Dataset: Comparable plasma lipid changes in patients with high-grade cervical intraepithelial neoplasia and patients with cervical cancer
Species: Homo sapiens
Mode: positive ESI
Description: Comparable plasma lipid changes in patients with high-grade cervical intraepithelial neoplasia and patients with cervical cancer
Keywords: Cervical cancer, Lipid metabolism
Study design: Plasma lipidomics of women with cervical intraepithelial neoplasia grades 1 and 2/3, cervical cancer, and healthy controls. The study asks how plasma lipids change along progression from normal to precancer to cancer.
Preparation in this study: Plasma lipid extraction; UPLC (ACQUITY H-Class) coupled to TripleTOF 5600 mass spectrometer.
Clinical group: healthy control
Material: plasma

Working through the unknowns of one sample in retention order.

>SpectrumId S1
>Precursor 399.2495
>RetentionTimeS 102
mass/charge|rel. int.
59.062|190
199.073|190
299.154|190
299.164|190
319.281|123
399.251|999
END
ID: Ion formula probably C18H40O7P+.

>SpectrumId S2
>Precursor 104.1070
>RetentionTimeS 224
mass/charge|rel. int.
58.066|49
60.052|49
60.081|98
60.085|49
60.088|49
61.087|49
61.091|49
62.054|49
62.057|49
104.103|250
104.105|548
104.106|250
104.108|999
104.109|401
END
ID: Ion formula probably C5H14NO+.

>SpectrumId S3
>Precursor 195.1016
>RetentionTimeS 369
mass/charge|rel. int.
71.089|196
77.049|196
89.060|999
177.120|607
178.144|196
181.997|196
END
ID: Ion formula probably C11H15O3+.

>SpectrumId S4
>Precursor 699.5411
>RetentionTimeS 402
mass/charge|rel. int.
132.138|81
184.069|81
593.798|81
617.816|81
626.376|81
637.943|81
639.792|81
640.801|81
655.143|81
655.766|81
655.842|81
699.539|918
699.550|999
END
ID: Ion formula probably C39H76N2O6P+.

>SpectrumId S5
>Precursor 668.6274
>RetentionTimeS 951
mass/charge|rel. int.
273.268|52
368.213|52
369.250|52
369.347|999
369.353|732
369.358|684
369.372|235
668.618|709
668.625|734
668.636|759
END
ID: Ion formula probably C45H82NO2+. A better scan would help confirm this.
Annotated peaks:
m/z 369.353 C27H45+
m/z 369.372 C24H49O2+
m/z 668.636 precursor

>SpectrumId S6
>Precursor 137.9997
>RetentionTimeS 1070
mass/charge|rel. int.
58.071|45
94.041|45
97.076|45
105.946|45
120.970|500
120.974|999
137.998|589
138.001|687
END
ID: Likely inorganic or metal-containing ion.

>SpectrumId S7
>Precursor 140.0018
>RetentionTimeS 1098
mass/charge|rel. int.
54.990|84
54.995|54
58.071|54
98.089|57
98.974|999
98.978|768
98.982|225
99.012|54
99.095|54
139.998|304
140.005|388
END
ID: Likely inorganic or metal-containing ion.
